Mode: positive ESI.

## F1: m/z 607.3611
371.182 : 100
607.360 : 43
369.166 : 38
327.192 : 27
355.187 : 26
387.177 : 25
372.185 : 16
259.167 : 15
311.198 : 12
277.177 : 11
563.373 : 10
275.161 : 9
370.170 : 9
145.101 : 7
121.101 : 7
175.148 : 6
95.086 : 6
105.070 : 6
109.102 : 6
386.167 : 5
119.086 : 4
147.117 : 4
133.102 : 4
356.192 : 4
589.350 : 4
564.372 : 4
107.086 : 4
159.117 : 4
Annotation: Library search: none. No formula scored well. Low-mass fragments fit 109.102 C8H13+, 105.070 C8H9+, 95.086 C7H11+. RT = 6.4 min

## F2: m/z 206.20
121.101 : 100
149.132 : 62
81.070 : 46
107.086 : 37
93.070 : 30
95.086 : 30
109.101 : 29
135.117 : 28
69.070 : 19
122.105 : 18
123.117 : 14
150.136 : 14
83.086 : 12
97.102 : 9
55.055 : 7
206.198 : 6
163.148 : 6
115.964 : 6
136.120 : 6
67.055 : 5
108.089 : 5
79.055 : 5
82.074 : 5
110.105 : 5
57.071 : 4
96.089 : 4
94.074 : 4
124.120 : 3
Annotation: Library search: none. No formula scored well. RT = 6.3 min

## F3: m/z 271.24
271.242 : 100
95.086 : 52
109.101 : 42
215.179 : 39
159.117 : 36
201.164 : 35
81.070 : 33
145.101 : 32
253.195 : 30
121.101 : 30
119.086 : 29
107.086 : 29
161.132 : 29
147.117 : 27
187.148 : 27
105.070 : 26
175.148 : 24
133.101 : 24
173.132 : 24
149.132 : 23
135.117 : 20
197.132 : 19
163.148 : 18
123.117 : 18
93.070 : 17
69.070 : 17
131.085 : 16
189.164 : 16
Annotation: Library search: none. No formula scored well. Low-mass fragments fit 163.148 C12H19+, 149.132 C11H17+, 123.117 C9H15+, 109.101 C8H13+, 107.086 C8H11+, 95.086 C7H11+, 93.070 C7H9+, 81.070 C6H9+, 69.070 C5H9+. RT = 6.3 min

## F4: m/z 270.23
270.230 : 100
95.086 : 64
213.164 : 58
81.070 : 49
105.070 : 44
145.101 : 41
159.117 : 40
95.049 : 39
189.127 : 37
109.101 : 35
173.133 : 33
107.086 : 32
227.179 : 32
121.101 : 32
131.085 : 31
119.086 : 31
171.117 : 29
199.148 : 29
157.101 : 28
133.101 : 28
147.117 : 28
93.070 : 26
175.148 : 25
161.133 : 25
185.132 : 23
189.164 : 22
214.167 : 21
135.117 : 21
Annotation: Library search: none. No formula scored well. RT = 6.4 min

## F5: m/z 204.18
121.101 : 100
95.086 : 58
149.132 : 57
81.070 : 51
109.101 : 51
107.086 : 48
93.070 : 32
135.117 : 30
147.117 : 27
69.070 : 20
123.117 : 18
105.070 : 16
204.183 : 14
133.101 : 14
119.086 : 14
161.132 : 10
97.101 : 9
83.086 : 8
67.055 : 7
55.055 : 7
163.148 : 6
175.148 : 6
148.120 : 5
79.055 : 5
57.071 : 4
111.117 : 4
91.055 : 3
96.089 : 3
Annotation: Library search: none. No formula scored well. RT = 6.2 min

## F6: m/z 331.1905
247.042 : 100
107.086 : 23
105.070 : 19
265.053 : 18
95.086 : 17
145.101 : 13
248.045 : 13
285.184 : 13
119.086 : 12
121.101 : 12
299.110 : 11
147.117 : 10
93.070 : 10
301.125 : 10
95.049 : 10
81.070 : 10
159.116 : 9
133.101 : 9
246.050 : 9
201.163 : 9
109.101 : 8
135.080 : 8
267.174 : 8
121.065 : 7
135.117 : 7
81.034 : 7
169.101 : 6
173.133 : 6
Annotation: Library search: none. No formula scored well. Low-mass fragments fit 173.133 C13H17+, 169.101 C13H13+, 135.080 C9H11O+, 121.065 C8H9O+, 119.086 C9H11+, 109.101 C8H13+, 107.086 C8H11+, 105.070 C8H9+, 95.086 C7H11+, 95.049 C6H7O+, 93.070 C7H9+, 81.070 C6H9+, 81.034 C5H5O+. RT = 6.4 min

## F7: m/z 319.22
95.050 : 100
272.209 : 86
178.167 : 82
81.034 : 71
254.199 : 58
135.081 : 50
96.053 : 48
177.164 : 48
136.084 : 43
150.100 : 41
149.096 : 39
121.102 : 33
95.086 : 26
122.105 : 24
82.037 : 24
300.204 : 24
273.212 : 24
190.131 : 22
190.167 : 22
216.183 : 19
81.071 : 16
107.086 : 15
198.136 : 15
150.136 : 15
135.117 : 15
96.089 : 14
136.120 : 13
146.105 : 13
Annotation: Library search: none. No formula scored well. Low-mass fragments fit 107.086 C8H11+, 95.086 C7H11+, 95.050 C6H7O+. RT = 6.4 min

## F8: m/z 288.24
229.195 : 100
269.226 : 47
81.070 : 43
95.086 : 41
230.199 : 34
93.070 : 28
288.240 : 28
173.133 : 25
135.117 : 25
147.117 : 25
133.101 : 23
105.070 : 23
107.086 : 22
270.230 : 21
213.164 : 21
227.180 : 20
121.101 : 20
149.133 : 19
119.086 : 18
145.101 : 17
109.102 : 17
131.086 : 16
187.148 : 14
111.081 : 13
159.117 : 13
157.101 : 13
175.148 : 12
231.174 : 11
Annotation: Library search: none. No formula scored well. Low-mass fragments fit 149.133 C11H17+, 109.102 C8H13+, 107.086 C8H11+, 95.086 C7H11+, 93.070 C7H9+, 81.070 C6H9+. RT = 6.4 min

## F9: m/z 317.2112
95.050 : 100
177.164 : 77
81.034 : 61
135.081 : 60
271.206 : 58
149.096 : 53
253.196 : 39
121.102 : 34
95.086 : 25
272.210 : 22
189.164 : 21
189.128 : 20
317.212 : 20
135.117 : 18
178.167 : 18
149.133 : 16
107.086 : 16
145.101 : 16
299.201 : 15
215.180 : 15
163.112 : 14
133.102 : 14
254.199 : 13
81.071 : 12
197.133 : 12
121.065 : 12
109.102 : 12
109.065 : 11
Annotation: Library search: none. No formula scored well. Low-mass fragments fit 163.112 C11H15O+, 149.133 C11H17+, 149.096 C10H13O+, 135.081 C9H11O+, 121.065 C8H9O+, 109.102 C8H13+, 109.065 C7H9O+, 107.086 C8H11+, 95.086 C7H11+, 95.050 C6H7O+. RT = 6.4 min

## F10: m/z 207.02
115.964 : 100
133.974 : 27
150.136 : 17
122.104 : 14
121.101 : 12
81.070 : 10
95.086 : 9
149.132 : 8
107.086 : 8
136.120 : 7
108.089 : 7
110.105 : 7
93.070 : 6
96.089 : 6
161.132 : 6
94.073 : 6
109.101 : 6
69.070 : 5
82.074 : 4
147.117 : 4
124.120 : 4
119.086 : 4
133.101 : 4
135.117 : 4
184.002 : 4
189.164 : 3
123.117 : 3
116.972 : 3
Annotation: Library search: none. No formula scored well. RT = 6.4 min

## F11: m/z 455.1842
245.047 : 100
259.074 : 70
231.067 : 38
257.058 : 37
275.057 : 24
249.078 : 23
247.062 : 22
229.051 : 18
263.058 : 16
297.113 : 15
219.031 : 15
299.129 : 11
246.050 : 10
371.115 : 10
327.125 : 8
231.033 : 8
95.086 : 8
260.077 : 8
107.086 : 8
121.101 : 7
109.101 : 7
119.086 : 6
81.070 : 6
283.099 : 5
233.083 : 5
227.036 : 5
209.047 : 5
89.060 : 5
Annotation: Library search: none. No formula scored well. Low-mass fragments fit 119.086 C9H11+, 109.101 C8H13+, 107.086 C8H11+, 95.086 C7H11+, 81.070 C6H9+. RT = 6.4 min

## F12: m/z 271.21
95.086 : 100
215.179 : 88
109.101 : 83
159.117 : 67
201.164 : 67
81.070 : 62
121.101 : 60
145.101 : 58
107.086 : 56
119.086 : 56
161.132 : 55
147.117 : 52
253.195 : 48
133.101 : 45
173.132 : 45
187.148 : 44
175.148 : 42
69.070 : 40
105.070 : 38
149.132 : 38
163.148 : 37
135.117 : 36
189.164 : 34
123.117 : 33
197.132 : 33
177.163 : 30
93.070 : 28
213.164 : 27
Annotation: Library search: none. No formula scored well. Low-mass fragments fit 123.117 C9H15+, 109.101 C8H13+, 95.086 C7H11+, 81.070 C6H9+, 69.070 C5H9+. RT = 6.3 min

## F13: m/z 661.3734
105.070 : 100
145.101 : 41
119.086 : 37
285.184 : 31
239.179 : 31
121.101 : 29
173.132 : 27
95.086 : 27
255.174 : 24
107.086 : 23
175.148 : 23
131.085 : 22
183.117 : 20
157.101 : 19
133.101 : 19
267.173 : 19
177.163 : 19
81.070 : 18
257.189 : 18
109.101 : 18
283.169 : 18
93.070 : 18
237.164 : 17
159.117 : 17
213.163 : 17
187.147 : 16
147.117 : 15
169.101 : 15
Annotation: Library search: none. No formula scored well. Low-mass fragments fit 173.132 C13H17+, 169.101 C13H13+, 157.101 C12H13+, 119.086 C9H11+, 109.101 C8H13+, 107.086 C8H11+, 105.070 C8H9+, 95.086 C7H11+, 93.070 C7H9+, 81.070 C6H9+. RT = 6.2 min

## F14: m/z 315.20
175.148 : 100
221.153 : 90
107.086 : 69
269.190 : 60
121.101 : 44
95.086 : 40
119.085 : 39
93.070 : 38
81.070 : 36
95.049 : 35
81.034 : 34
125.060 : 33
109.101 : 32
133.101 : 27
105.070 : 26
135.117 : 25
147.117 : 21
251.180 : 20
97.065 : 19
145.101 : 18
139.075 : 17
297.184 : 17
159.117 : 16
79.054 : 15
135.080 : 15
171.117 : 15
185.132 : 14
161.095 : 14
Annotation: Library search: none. No formula scored well. Low-mass fragments fit 125.060 C7H9O2+, 109.101 C8H13+, 107.086 C8H11+, 105.070 C8H9+, 97.065 C6H9O+, 95.086 C7H11+, 95.049 C6H7O+, 93.070 C7H9+, 81.070 C6H9+, 81.034 C5H5O+, 79.054 C6H7+. RT = 6.3 min

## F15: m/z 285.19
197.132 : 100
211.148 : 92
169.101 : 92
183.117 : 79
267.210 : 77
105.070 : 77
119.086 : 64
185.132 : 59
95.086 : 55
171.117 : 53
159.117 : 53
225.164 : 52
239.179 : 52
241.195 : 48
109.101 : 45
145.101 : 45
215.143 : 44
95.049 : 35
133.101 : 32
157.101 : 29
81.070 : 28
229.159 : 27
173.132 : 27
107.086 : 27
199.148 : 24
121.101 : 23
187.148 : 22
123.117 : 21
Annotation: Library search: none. No formula scored well. Low-mass fragments fit 123.117 C9H15+, 109.101 C8H13+, 107.086 C8H11+, 95.086 C7H11+, 95.049 C6H7O+, 81.070 C6H9+. RT = 6.4 min

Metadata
Source: Euphorbiaceae
Mass spectrometer: Q-Exactive Plus
Preparation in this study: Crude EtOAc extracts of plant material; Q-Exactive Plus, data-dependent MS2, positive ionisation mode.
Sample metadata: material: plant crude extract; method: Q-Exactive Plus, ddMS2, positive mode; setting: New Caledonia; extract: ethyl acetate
Data set: New Caledonian Euphorbiaceae part1
Keywords: euphorbiaceae, new-caledonia
Repository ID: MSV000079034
